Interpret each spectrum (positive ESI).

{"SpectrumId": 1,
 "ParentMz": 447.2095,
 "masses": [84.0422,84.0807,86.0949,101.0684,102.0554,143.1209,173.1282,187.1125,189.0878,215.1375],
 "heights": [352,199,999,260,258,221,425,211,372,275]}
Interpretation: Small ions: 102.0554 C4H8NO2+, 84.0807 C5H10N+. Commonly read as 84.0807 (lysine or pipecolate immonium), though other structures fit. Retention 1.6 min.

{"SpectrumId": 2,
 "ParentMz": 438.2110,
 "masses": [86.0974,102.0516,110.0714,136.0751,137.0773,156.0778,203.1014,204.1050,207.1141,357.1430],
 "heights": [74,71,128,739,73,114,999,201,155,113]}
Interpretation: Small ions: 86.0974 C5H12N+. Retention 1.6 min.

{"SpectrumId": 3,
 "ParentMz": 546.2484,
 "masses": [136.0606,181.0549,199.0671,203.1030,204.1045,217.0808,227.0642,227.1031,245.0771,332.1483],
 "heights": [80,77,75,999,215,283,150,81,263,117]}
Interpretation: Unassigned. Retention 1.9 min.

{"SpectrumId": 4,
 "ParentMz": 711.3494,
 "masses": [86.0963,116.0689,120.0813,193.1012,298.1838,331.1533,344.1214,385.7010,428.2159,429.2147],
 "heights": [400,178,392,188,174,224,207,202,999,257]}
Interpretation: Small ions: 120.0813 C8H10N+, 86.0963 C5H12N+. Commonly read as 120.0813 (phenylalanine immonium), 86.0963 (leucine or isoleucine immonium), though other structures fit. Retention 3.3 min.

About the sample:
Species: Pseudopropionibacterium propionicum
Mass spectrometer: maXis
Study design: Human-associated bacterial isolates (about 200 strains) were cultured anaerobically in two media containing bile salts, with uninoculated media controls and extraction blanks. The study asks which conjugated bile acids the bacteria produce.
Material: bacterial culture
Strain: Propionibacterium propionicum F0230
Time: 72 h anaerobic incubation
Extract: methanol
Medium: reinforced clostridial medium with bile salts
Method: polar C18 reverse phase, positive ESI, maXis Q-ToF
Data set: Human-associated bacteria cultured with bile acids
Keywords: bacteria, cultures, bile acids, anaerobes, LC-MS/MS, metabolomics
